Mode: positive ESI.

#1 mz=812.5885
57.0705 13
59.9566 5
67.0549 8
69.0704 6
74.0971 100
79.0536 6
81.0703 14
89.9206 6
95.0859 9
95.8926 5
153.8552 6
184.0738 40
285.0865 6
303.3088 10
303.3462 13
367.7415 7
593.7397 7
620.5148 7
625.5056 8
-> Small ions: 95.0859 C7H11+, 81.0703 C6H9+, 74.0971 C4H12N+, 69.0704 C5H9+, 67.0549 C5H7+, 57.0705 C4H9+. RT 664 s.

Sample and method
Species: Desmarestia viridis
Acquired on: Q Exactive HF
Preparation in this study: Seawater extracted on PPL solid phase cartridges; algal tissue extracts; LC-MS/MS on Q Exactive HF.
Setting: kelp forest site 2
Material: algal tissue extract
Title: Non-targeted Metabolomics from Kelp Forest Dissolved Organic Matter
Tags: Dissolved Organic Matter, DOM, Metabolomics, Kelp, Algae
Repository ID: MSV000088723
